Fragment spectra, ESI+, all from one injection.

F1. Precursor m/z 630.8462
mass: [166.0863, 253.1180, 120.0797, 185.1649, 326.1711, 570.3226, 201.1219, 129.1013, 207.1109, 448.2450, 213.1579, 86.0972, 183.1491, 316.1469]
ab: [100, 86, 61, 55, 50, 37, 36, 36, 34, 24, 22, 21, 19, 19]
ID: By mass alone: 86.0972 C5H12N+. No formula scored well. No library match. RT = 5.7 min

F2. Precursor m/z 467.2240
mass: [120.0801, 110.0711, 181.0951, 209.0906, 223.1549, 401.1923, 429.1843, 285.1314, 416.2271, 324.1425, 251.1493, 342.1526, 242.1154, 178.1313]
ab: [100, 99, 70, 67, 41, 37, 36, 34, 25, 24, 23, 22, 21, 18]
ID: No formula scored well. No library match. RT = 5.6 min

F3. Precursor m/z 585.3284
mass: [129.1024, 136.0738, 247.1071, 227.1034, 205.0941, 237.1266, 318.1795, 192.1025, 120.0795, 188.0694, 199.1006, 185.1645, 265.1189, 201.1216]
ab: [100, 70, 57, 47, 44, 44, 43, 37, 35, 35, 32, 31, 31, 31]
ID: No formula scored well. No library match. RT = 5.5 min

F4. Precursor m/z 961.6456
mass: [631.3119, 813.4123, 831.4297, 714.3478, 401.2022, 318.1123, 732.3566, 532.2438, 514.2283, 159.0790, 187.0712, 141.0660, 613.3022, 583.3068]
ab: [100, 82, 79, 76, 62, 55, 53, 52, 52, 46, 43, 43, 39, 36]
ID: No formula scored well. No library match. RT = 5.8 min

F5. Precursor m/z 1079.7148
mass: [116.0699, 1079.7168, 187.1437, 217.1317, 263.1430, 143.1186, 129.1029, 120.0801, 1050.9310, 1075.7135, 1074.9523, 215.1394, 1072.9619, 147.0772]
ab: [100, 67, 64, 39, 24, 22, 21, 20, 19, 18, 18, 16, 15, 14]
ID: By mass alone: 143.1186 C7H15N2O+, 116.0699 C5H10NO2+. No formula scored well. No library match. RT = 6.2 min

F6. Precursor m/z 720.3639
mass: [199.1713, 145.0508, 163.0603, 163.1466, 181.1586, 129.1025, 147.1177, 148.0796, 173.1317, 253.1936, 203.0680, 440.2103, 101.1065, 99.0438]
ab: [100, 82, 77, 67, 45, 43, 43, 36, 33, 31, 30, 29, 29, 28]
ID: Ion formula probably C30H58NO18+. This scan alone may not settle the call. RT = 5.7 min

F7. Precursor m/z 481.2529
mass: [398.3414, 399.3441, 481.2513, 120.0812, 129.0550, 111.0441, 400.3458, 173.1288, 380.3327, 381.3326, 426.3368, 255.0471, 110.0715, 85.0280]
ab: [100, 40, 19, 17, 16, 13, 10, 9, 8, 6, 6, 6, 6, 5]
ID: By mass alone: 85.0280 C4H5O2+. No formula scored well. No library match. RT = 6.1 min

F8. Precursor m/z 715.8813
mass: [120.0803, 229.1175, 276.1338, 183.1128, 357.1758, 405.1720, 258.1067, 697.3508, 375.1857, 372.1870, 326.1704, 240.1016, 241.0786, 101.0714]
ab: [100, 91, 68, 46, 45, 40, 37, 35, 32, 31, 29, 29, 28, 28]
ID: By mass alone: 101.0714 C4H9N2O+. No formula scored well. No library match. RT = 6.2 min

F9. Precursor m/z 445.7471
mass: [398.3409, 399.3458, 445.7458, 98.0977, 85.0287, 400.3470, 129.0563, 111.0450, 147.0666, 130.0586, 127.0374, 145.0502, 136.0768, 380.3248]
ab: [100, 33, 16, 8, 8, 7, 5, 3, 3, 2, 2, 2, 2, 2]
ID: By mass alone: 98.0977 C6H12N+, 85.0287 C4H5O2+. No formula scored well. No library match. RT = 6.0 min

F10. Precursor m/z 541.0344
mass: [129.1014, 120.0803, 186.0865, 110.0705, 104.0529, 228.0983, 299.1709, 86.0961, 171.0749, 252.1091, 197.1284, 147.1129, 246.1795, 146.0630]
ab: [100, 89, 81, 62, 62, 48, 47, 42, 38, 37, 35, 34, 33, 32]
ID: By mass alone: 86.0961 C5H12N+. No formula scored well. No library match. RT = 5.8 min

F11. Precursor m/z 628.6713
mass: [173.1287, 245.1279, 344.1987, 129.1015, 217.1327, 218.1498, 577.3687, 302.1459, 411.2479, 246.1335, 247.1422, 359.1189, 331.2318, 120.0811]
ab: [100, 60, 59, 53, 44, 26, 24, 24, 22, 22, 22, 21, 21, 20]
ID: No formula scored well. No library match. RT = 6.1 min

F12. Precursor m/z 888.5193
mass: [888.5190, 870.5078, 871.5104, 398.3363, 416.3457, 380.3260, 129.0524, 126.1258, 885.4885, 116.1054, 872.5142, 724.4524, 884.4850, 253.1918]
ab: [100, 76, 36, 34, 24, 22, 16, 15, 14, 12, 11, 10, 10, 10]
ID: Precursor loses H2O to 870.5078. No formula scored well. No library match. RT = 5.5 min

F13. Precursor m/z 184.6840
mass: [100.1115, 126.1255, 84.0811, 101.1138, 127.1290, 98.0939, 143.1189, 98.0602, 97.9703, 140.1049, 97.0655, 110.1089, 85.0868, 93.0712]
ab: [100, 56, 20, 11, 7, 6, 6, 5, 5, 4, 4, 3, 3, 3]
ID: No formula scored well. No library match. RT = 5.4 min

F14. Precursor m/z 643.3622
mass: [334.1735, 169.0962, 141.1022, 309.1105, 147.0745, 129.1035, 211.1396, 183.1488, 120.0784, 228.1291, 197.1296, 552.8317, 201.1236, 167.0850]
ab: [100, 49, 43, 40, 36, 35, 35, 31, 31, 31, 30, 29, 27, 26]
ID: No formula scored well. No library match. RT = 5.6 min

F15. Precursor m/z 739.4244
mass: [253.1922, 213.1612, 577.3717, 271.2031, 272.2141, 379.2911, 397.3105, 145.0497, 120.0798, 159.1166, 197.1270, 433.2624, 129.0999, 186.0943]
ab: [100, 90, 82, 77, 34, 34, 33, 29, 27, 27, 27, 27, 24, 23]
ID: Precursor loses C6H10O5 to 577.3717. By mass alone: 159.1166 C12H15+. No formula scored well. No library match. RT = 6.0 min

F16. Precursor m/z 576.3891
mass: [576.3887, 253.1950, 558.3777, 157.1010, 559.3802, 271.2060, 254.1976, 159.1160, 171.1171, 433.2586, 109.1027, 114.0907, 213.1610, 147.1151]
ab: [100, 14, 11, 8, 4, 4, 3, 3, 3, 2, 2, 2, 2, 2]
assignment: ["C33H54NO7+ (precursor)", "C19H25+", "C33H52NO6+ (loss of H2O)", "C12H13+", null, "C19H27O+", null, "C12H15+", "C13H15+", "C25H37O6+ (loss of C8H17NO)", null, "C6H12NO+", null, null]
ID: Tentatively 3beta-{O-glucopyranosyloxy}-22alphaN-spirosol-5-ene, CC1CCC2(NC1)OC1CC3C4CC=C5CC(OC6OC(CO)C(O)C(O)C6O)CCC5(C)C4CCC3(C)C1C2C or a related isomer (C33H53NO7, [M+H]+). Confidence 0.54. RT = 5.8 min.
Possible structures for C33H53NO7 [M+H]+ (probability): 3beta-{O-glucopyranosyloxy}-22alphaN-spirosol-5-ene, CC1CCC2(NC1)OC1CC3C4CC=C5CC(OC6OC(CO)C(O)C(O)C6O)CCC5(C)C4CCC3(C)C1C2C: 54% | other: 46%

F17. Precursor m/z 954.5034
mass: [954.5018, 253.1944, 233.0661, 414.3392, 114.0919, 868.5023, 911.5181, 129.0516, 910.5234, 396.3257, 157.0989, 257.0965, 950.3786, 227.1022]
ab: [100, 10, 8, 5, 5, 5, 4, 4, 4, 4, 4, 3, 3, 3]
assignment: ["C48H76NO18+ (precursor)", "C19H25+", "C9H13O7+", "C27H44NO2+", "C6H12NO+", "C45H74NO15+ (loss of C3H2O3)", null, null, "C47H76NO16+ (loss of CO2)", "C27H42NO+", null, "C19H13O+", null, null]
ID: Ion formula probably C48H76NO18+. Confidence 0.58. RT = 6.0 min

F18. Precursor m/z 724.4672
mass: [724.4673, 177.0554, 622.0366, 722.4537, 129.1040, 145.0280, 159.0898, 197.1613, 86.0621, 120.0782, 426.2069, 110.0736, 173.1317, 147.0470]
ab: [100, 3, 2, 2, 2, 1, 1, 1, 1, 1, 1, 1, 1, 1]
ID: No formula scored well. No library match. RT = 5.7 min

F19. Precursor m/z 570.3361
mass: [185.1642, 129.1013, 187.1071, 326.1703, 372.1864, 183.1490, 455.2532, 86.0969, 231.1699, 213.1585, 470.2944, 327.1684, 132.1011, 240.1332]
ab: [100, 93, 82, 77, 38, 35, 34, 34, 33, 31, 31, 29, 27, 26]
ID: By mass alone: 86.0969 C5H12N+. No formula scored well. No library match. RT = 5.5 min

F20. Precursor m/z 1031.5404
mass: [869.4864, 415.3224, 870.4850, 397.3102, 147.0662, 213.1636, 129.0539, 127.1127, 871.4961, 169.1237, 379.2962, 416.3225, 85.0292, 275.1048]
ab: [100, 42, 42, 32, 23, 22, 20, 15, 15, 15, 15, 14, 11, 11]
assignment: ["C45H73O16+ (loss of C6H10O5)", "C27H43O3+", "C41H74O19+•", "C27H41O2+", "C6H11O4+", "C16H21+", "C6H9O3+", "C8H15O+", "C41H75O19+ (loss of C10H8O2)", "C10H17O2+", null, null, "C4H5O2+", "C19H15O2+"]
ID: Likely Protodioscin, CC(CCC1(O)OC2CC3C4CC=C5CC(OC6OC(CO)C(OC7OC(C)C(O)C(O)C7O)C(O)C6OC6OC(C)C(O)C(O)C6O)CCC5(C)C4CCC3(C)C2C1C)COC1OC(CO)C(O)C(O)C1O or a close isomer (C51H84O22, [M+H-H2O]+). This scan alone may not settle the call. Confidence 0.76. RT = 6.0 min.
Possible structures (probability): CC1=C(CCC(C)COC2OC(CO)C(O)C(O)C2O)OC2CC3C4CC=C5CC(OC6OC(CO)C(O)C(OC7OC(C)C(O)C(O)C7O)C6OC6OC(C)C(O)C(O)C6O)CCC5(C)C4CCC3(C)C12 as [M+H]+: 7% | Pseudoprotodioscin, CC1=C(CCC(C)COC2OC(CO)C(O)C(O)C2O)OC2CC3C4CC=C5CC(OC6OC(CO)C(OC7OC(C)C(O)C(O)C7O)C(O)C6OC6OC(C)C(O)C(O)C6O)CCC5(C)C4CCC3(C)C12 as [M+H]+: 4% | CC(CCC1(O)OC2CC3C4CC=C5CC(OC6OC(CO)C(OC7OC(C)C(O)C(O)C7OC7OC(C)C(O)C(O)C7O)C(O)C6O)CCC5(C)C4CCC3(C)C2C1C)COC1OC(CO)C(O)C(O)C1O as [M+H-H2O]+: 4% | Protodioscin, CC(CCC1(O)OC2CC3C4CC=C5CC(OC6OC(CO)C(OC7OC(C)C(O)C(O)C7O)C(O)C6OC6OC(C)C(O)C(O)C6O)CCC5(C)C4CCC3(C)C2C1C)COC1OC(CO)C(O)C(O)C1O as [M+H-H2O]+: 3% | other: 82%

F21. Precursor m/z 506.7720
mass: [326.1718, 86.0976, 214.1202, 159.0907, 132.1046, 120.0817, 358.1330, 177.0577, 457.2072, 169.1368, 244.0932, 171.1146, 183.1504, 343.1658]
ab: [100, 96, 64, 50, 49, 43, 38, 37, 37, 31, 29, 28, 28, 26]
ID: By mass alone: 86.0976 C5H12N+. No formula scored well. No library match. RT = 5.7 min

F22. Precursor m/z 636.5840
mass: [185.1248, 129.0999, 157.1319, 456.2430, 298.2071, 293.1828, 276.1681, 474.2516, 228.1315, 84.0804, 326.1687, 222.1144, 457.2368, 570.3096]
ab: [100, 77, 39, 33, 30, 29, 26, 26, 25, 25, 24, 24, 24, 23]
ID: By mass alone: 84.0804 C5H10N+. No formula scored well. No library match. RT = 5.4 min

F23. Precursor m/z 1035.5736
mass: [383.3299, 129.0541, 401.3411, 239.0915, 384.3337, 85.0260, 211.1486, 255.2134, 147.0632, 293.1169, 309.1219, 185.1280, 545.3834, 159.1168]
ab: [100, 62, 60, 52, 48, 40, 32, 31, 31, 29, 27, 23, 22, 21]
assignment: ["C27H43O+", "C6H9O3+", "C27H45O2+", "C12H15O5+", null, null, "C16H19+", null, null, "C19H17O3+", null, null, null, "C12H15+"]
ID: C51H87O21+; most likely C51H86O21 as [M+H]+. No structure assigned. Confidence 0.76. RT = 6.2 min.
Possible structures for C51H86O21 [M+H]+ (probability): Spongiosides a, CC(C)CCC(O)C(C)C1C(OC2OC(CO)C(O)C(O)C2O)CC2C3CC=C4CC(OC5OC(CO)C(OC6OC(C)C(O)C(O)C6O)C(O)C5OC5OC(C)C(O)C(O)C5O)CCC4(C)C3CCC21C: 32% | CC(C)CCC(O)C(C)C1C(OC2OC(CO)C(O)C(O)C2O)CC2C3CC=C4CC(OC5OC(COC6OC(C)C(O)C(O)C6O)C(O)C(O)C5OC5OC(C)C(O)C(O)C5O)CCC4(C)C3CCC21C: 7% | CC(CCC(O)C(C)C1CCC2C3CC=C4CC(OC5OC(CO)C(OC6OC(C)C(O)C(O)C6O)C(O)C5OC5OC(C)C(O)C(O)C5O)CCC4(C)C3CCC12C)COC1OC(CO)C(O)C(O)C1O: 5% | CC(C)CCCC(C)C1CCC2C3CC=C4CC(OC5OC(CO)C(OC6OC(COC7OC(CO)C(OC8OC(CO)C(O)C(O)C8O)C(O)C7O)C(O)C(O)C6O)C(O)C5O)CCC4(C)C3CCC12C: 4% | other: 52%

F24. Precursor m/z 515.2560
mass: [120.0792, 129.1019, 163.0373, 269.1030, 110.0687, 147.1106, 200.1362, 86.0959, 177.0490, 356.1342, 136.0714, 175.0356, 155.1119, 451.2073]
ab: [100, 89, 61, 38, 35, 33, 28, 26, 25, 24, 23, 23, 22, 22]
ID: By mass alone: 86.0959 C5H12N+. No formula scored well. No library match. RT = 5.5 min

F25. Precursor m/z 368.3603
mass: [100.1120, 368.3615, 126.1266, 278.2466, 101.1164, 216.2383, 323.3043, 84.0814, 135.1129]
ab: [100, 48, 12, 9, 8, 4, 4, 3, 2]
assignment: ["C6H14N+", "C22H46N3O+ (precursor)", "C8H16N+", null, null, null, "C20H39N2O+ (loss of C2H7N)", null, null]
ID: C22H46N3O+; most likely C22H45N3O as [M+H]+. No structure assigned. Confidence 0.72. RT = 5.4 min.
Possible structures for C22H45N3O [M+H]+ (probability): C=CCCCCCCCC(=O)N(CCCCN(C)C)CCCCN(C)C (in silico): 20% | other: 80%

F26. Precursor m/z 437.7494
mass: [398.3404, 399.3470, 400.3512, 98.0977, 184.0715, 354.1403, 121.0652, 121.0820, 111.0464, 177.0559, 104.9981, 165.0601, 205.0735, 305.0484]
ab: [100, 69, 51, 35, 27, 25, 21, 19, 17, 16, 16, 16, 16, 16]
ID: By mass alone: 98.0977 C6H12N+. No formula scored well. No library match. RT = 5.9 min

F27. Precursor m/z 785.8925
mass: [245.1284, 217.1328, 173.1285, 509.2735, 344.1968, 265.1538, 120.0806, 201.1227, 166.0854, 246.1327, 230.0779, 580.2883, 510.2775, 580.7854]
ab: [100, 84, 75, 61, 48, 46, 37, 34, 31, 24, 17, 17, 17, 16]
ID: No formula scored well. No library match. RT = 6.2 min

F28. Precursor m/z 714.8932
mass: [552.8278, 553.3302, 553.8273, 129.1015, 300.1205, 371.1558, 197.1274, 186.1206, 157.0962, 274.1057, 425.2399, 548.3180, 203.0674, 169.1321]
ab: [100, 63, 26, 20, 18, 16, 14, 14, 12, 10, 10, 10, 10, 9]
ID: No formula scored well. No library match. RT = 5.7 min

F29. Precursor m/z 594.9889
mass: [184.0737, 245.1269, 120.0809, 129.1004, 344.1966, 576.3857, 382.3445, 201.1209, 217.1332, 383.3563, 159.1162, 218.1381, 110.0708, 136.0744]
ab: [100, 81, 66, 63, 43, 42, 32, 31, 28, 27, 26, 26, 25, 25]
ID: No formula scored well. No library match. RT = 6.0 min

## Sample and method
Organism or sample type: Solanum tuberosum
MS platform: maXis Impact
Run details: strain: Russet Burbank; material: potato tuber; treatment: Microwaved; method: C18 reversed-phase, positive polarity, maXis Impact; flesh color: White
Project: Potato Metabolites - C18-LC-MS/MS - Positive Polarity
